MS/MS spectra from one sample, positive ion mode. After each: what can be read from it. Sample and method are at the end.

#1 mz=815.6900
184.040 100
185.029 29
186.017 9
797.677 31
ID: Ion formula probably C47H94N2O6P+. The selected precursor is its M+2 isotope peak. RT 1395 s.

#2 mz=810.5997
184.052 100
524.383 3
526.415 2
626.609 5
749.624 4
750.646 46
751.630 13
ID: Likely the lipid PC 38:4 (C46H84NO8P, [M+H]+). RT 1247 s.
Peak assignments: 626.609 C39H80NO4+

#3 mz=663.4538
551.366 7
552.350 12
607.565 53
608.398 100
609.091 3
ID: [M+H]+ of C42H63O4P, probably Tris(2,4-di-tert-butylphenyl)phosphate, CC(C)(C)c1ccc(OP(=O)(Oc2ccc(C(C)(C)C)cc2C(C)(C)C)Oc2ccc(C(C)(C)C)cc2C(C)(C)C)c(C(C)(C)C)c1. Likely class: Organic phosphoric acids and derivatives. This scan alone may not settle the call. RT 1265 s.
Peak assignments: 551.366 C35H52O3P+; 608.398 C38H57O4P+•
Ranked candidates for C42H63O4P [M+H]+: Tris(2,4-di-tert-butylphenyl)phosphate, CC(C)(C)c1ccc(OP(=O)(Oc2ccc(C(C)(C)C)cc2C(C)(C)C)Oc2ccc(C(C)(C)C)cc2C(C)(C)C)c(C(C)(C)C)c1 77%; not listed 23%

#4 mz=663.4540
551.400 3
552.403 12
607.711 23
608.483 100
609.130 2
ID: Ion formula C42H64O4P+; adduct and structure open. This scan alone may not settle the call. RT 1273 s.

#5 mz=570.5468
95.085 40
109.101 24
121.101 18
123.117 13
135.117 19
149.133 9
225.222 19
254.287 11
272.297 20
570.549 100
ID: Ion formula probably C35H72NO4+. This scan alone may not settle the call. RT 1360 s.
Peak assignments: 95.085 C7H11+; 109.101 C8H13+; 121.101 C9H13+; 123.117 C9H15+; 135.117 C10H15+; 149.133 C11H17+; 225.222 C15H29O+; 570.549 C35H72NO4+ (precursor)

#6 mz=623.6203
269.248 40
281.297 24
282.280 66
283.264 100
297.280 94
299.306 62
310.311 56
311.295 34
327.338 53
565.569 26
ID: Likely inorganic or metal-containing ion. This scan alone may not settle the call. RT 1369 s.

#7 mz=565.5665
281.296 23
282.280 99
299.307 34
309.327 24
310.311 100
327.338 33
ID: [M+H]+ of C36H72N2O2; probably N-[2-(hexadecanoylamino)ethyl]octadecanamide, CCCCCCCCCCCCCCCCCC(=O)NCCNC(=O)CCCCCCCCCCCCCCC or a near isomer. Likely class: Fatty Acyls. RT 1369 s.
Peak assignments: 281.296 C18H37N2+; 282.280 C18H36NO+; 299.307 C18H39N2O+; 309.327 C20H41N2+; 310.311 C20H40NO+; 327.338 C20H43N2O+
Ranked candidates for C36H72N2O2 [M+H]+: N-[2-(hexadecanoylamino)ethyl]octadecanamide, CCCCCCCCCCCCCCCCCC(=O)NCCNC(=O)CCCCCCCCCCCCCCC 73%; not listed 27%

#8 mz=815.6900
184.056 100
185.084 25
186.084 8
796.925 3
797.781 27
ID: Ion formula probably C47H94N2O6P+. The selected precursor is its M+2 isotope peak. RT 1387 s.

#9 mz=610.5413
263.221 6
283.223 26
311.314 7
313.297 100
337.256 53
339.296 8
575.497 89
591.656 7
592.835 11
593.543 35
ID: Ion formula C37H72NO5+; adduct and structure open. RT 1342 s.

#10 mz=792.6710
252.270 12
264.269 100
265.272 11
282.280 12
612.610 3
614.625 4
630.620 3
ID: Likely the lipid HexCer 42:2;O2 (C48H91NO8, [M+H-H2O]+). RT 1406 s.
Peak assignments: 252.270 C17H34N+; 264.269 C18H34N+; 282.280 C18H36NO+; 614.625 C42H80NO+

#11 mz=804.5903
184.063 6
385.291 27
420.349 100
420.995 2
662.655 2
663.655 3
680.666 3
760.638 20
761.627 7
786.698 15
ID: Ion formula C47H83NO7P+; adduct and structure open. Likely class: Glycerophospholipids. This scan alone may not settle the call. RT 1367 s.
Peak assignments: 385.291 C29H37+; 420.349 C26H46NO3+

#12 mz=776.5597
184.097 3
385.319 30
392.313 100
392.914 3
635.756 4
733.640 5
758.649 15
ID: Ion formula C45H79NO7P+; adduct and structure open. This scan alone may not settle the call. RT 1297 s.

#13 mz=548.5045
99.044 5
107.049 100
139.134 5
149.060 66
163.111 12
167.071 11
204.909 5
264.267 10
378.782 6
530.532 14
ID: [M+NH4]+ of C35H62O3; probably Irganox 1076, CCCCCCCCCCCCCCCCCCOC(=O)CCc1cc(C(C)(C)C)c(O)c(C(C)(C)C)c1 or a near isomer. Likely class: Fatty Acyls. RT 1405 s.
Peak assignments: 99.044 C5H7O2+; 107.049 C7H7O+; 149.060 C9H9O2+; 163.111 C11H15O+; 167.071 C9H11O3+
Ranked candidates for C35H62O3 [M+NH4]+: Irganox 1076, CCCCCCCCCCCCCCCCCCOC(=O)CCc1cc(C(C)(C)C)c(O)c(C(C)(C)C)c1 38%; docosyl 3-(3-tert-butyl-4-hydroxyphenyl)propanoate, CCCCCCCCCCCCCCCCCCCCCCOC(=O)CCc1ccc(O)c(C(C)(C)C)c1 13%; hexacosyl 3-(4-hydroxyphenyl)propanoate, CCCCCCCCCCCCCCCCCCCCCCCCCCOC(=O)CCc1ccc(O)cc1 7%; CCCCCCCCCCCCCCC(CCC)OC(=O)CCc1cc(C(C)(C)C)c(O)c(C(C)(C)C)c1 4%; CCCCCCCCCCCC(CCCCCC)OC(=O)CCc1cc(C(C)(C)C)c(O)c(C(C)(C)C)c1 4%; not listed 34%

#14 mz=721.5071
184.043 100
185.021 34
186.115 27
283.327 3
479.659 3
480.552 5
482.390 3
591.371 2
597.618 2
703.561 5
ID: Ion formula probably C38H73O12+. This scan alone may not settle the call. RT 1273 s.

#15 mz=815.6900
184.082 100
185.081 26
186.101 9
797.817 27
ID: Ion formula probably C47H94N2O6P+. The selected precursor is its M+2 isotope peak. RT 1405 s.

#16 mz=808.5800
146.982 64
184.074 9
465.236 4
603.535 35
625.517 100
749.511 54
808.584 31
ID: Ion formula probably C44H84NNaO8P+. Likely class: Glycerophospholipids. RT 1256 s.
Peak assignments: 146.982 C2H5NaO4P+; 749.511 C41H75NaO8P+ loss of C3H9N; 808.584 C44H84NNaO8P+ (precursor)

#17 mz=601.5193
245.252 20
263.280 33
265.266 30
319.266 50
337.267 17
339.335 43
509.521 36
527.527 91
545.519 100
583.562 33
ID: Ion formula probably C39H69O4+. This scan alone may not settle the call. RT 1348 s.

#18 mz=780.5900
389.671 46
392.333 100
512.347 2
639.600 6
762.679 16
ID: Ion formula probably C45H83NO7P+. Likely class: Glycerophospholipids. RT 1362 s.
Peak assignments: 392.333 C28H42N+

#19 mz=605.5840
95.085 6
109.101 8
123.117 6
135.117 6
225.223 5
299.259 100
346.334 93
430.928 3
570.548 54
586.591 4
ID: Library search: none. Formula: undetermined. Losses from the precursor: H2O + NH3 to 570.548. Low-mass fragments fit 135.117 C10H15+, 123.117 C9H15+, 109.101 C8H13+, 95.085 C7H11+. RT 1359 s.

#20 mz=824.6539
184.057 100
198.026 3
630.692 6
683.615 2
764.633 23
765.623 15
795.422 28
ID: Ion formula probably C48H91NO7P+. This scan alone may not settle the call. RT 1385 s.

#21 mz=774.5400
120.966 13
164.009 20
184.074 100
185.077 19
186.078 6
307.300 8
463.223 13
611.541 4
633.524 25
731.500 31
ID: Ion formula probably C43H78NNaO7P+. Likely class: Glycerophospholipids. This scan alone may not settle the call. RT 1311 s.
Peak assignments: 164.009 C2H8NNaO4P+; 307.300 C21H39O+; 463.223 C23H37NaO6P+; 611.541 C41H71O3+; 731.500 C41H73NaO7P+ loss of C2H5N

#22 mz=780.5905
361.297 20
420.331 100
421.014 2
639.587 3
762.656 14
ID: Ion formula probably C45H83NO7P+. RT 1382 s.

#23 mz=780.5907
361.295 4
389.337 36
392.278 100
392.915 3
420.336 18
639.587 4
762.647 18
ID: Ion formula probably C45H83NO7P+. This scan alone may not settle the call. RT 1372 s.

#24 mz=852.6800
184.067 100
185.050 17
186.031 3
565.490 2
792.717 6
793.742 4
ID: Ion formula probably C50H95NO7P+. This scan alone may not settle the call. RT 1373 s.

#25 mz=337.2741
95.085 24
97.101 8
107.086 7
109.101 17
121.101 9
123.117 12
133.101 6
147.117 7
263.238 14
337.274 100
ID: A weak lead: MG 18:2, C21H38O4, [M+H-H2O]+. RT 1351 s.
Peak assignments: 95.085 C7H11+; 97.101 C7H13+; 107.086 C8H11+; 109.101 C8H13+; 121.101 C9H13+; 123.117 C9H15+; 133.101 C10H13+; 147.117 C11H15+; 263.238 C18H31O+ loss of C3H6O2; 337.274 C21H37O3+ (precursor)

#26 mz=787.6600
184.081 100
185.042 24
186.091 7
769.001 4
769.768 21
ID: Ion formula probably C45H90N2O6P+. The selected precursor is its M+2 isotope peak. RT 1330 s.

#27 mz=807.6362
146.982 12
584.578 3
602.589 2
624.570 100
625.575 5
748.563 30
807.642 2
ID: A weak lead: SM 40:2;O2, C45H89N2O6P, [M+Na]+. RT 1341 s.
Peak assignments: 146.982 C2H5NaO4P+; 748.563 C42H80NNaO6P+ loss of C3H9N; 807.642 C45H89N2NaO6P+ (precursor)

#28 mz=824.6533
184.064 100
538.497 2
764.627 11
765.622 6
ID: Likely formula C48H92NO8P ([M+H-H2O]+, ion C48H91NO7P+). RT 1374 s.

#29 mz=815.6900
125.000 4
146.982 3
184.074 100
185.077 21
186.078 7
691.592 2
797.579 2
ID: Likely the lipid SM 42:2;O2 (C47H93N2O6P, [M+H]+). The selected precursor is its M+2 isotope peak. RT 1378 s.

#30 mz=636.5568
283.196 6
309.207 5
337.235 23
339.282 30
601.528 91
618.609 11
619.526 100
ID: Ion formula probably C39H74NO5+. This scan alone may not settle the call. RT 1357 s.

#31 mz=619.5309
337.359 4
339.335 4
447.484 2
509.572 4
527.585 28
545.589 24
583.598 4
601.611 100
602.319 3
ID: Likely inorganic or metal-containing ion. RT 1352 s.

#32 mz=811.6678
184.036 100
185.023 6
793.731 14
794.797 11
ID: Ion formula C47H92N2O6P+; adduct and structure open. This scan alone may not settle the call. RT 1334 s.

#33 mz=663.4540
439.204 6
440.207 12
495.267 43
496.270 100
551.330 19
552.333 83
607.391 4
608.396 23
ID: [M+H]+ of C42H63O4P, probably Tris(2,4-di-tert-butylphenyl)phosphate, CC(C)(C)c1ccc(OP(=O)(Oc2ccc(C(C)(C)C)cc2C(C)(C)C)Oc2ccc(C(C)(C)C)cc2C(C)(C)C)c(C(C)(C)C)c1. RT 1273 s.

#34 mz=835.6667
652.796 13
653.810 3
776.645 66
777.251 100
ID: Ion formula C47H93N2NaO6P+; adduct and structure open. This scan alone may not settle the call. Some main peaks are unassigned, so the spectrum may be mixed. RT 1386 s.

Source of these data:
Sample origin: Homo sapiens
Acquired on: LTQ Velos ETD
Study design: Plasma lipidomics (LC-MS/MS) of people in a rare undiagnosed disease network, their relatives and a reference population without known metabolic disease. The design supports comparing patient and family samples against reference individuals, with blanks and NIST plasma QCs monitoring data quality.
Sample: method: LC-MS/MS lipidomics positive mode; clinical group: reference population, no known metabolic disease; material: blood plasma
Title: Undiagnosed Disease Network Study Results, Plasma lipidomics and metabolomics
